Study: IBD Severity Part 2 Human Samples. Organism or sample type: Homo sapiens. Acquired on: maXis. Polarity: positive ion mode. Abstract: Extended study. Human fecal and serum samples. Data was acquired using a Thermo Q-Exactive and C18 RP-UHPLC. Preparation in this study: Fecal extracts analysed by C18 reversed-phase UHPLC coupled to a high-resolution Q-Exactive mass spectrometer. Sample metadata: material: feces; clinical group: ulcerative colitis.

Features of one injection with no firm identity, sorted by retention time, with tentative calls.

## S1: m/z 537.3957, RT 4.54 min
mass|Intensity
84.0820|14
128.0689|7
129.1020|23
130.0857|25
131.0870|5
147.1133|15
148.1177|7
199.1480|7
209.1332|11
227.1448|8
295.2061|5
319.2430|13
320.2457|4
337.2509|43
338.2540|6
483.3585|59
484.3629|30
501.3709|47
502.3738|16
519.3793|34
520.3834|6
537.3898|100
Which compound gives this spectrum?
Tentatively Lys-CA, CC(CCC(=O)NC(CCCCN)C(=O)O)C1CCC2C3C(O)CC4CC(O)CCC4(C)C3CC(O)C12C (C30H52N2O6, [M+H]+). Class: Steroids and steroid derivatives.
Peak assignments: 537.3898: precursor; 519.3793: C30H51N2O5+ loss of H2O; 501.3709: C30H49N2O4+ loss of 2 H2O; 484.3629: C27H50NO6+ loss of C3H3N; 483.3585: C30H47N2O3+ loss of 3 H2O; 319.2430: C17H35O5+; 295.2061: C21H27O+; 209.1332: C16H17+; 199.1480: C15H19+; 147.1133: C6H15N2O2+; 130.0857: C6H12NO2+; 129.1020: C6H13N2O+; 128.0689: C6H10NO2+; 84.0820: C5H10N+
Candidates for C30H52N2O6 [M+H]+, with the chance of each: 0.55 Lys-CA, CC(CCC(=O)NC(CCCCN)C(=O)O)C1CCC2C3C(O)CC4CC(O)CCC4(C)C3CC(O)C12C; 0.45 something else

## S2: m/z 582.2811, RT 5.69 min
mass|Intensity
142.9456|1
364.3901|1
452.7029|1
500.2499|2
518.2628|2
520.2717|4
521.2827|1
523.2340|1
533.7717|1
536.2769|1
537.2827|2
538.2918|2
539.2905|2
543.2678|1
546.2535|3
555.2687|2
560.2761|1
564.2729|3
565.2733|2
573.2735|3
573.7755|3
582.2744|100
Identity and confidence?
Tentative composition C31H45KNO7+. Another ion of the same compound would help confirm this.

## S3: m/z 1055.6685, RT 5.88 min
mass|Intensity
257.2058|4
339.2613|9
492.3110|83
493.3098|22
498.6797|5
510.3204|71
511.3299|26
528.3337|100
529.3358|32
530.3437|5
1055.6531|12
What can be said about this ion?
Tentative composition C62H91N2O12+. Class: Steroids and steroid derivatives.
Peak assignments: 1055.6531: precursor; 339.2613: C19H35N2O3+
Candidates for C31H45NO6 [2M+H]+, with the chance of each: 0.12 CC(CCC(=O)Nc1ccc(O)c(C(=O)O)c1)C1CCC2C3C(O)CC4CC(O)CCC4(C)C3CCC12C; 0.10 CC(CCC(=O)Nc1ccc(O)c(C(=O)O)c1)C1CCC2C3CCC4CC(O)CCC4(C)C3CC(O)C12C (in silico); 0.04 CC(C(CC(=O)O)OC(=O)c1cc(N)ccc1O)C1CCC2C3C(O)CC4CCCCC4(C)C3CCC12C; 0.74 something else

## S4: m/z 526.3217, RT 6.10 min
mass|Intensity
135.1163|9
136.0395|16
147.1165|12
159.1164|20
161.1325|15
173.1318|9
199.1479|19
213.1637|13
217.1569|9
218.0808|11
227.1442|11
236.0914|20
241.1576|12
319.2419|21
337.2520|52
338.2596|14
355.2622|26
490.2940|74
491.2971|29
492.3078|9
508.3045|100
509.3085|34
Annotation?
Tentative composition C31H44NO6+. Class: Steroids and steroid derivatives.
Peak assignments: 508.3045: C31H42NO5+ loss of H2O; 490.2940: C31H40NO4+ loss of 2 H2O; 355.2622: C24H35O2+; 337.2520: C24H33O+; 319.2419: C24H31+; 241.1576: C17H21O+; 236.0914: C12H14NO4+; 227.1442: C16H19O+; 218.0808: C12H12NO3+; 217.1569: C15H21O+; 213.1637: C16H21+; 199.1479: C15H19+; 173.1318: C13H17+; 161.1325: C12H17+; 159.1164: C12H15+; 147.1165: C11H15+; 136.0395: C7H6NO2+; 135.1163: C10H15+
Candidates for C31H43NO6 [M+H]+, with the chance of each: 0.17 CC(CCC(=O)Nc1ccc(O)c(C(=O)O)c1)C1CCC2C3C(O)CC4CC(=O)CCC4(C)C3CCC12C (in silico); 0.83 something else

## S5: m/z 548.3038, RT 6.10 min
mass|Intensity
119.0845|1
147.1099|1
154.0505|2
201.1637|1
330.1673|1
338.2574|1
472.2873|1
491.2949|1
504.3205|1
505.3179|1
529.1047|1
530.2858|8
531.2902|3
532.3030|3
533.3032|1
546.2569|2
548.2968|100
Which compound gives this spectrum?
Tentatively Prostaglandin E2 p-benzamidophenyl ester, CCCCCC(O)C=CC1C(O)CC(=O)C1CC=CCCCC(=O)Oc1ccc(NC(=O)c2ccccc2)cc1 or a related isomer (C33H41NO6, [M+H]+).
Peak assignments: 548.2968: precursor; 530.2858: C33H40NO5+ loss of H2O; 472.2873: C31H38NO3+ loss of C2H4O3; 330.1673: C19H24NO4+; 201.1637: C15H21+; 154.0505: C7H8NO3+; 119.0845: C9H11+
Candidates for C33H41NO6 [M+H]+, with the chance of each: 0.44 Prostaglandin E2 p-benzamidophenyl ester, CCCCCC(O)C=CC1C(O)CC(=O)C1CC=CCCCC(=O)Oc1ccc(NC(=O)c2ccccc2)cc1; 0.56 something else

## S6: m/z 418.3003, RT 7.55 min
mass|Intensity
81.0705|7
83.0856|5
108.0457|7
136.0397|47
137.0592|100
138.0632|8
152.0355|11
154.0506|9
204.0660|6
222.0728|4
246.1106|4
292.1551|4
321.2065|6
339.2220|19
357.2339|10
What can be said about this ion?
Tentative composition C25H40NO4+. Another ion of the same compound would help confirm this.
Peak assignments: 321.2065: C19H29O4+ loss of C6H11N; 292.1551: C16H22NO4+; 246.1106: C14H16NO3+; 222.0728: C11H12NO4+; 204.0660: C11H10NO3+; 154.0506: C7H8NO3+; 137.0592: C8H9O2+; 136.0397: C7H6NO2+; 108.0457: C6H6NO+; 83.0856: C6H11+; 81.0705: C6H9+

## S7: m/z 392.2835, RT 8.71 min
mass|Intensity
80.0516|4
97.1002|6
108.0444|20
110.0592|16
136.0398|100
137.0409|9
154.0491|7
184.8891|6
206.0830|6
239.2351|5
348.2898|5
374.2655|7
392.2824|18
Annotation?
Likely 5-(hexadecanoylamino)-2-hydroxybenzoic acid, CCCCCCCCCCCCCCCC(=O)Nc1ccc(O)c(C(=O)O)c1 or a close isomer (C23H37NO4, [M+H]+). Class: Benzene and substituted derivatives.
Peak assignments: 374.2655: C23H36NO3+ loss of H2O; 348.2898: C22H38NO2+ loss of CO2; 239.2351: C16H31O+; 154.0491: C7H8NO3+; 136.0398: C7H6NO2+; 110.0592: C6H8NO+; 108.0444: C6H6NO+; 97.1002: C7H13+
Candidates for C23H37NO4 [M+H]+, with the chance of each: 0.74 5-(hexadecanoylamino)-2-hydroxybenzoic acid, CCCCCCCCCCCCCCCC(=O)Nc1ccc(O)c(C(=O)O)c1; 0.26 something else
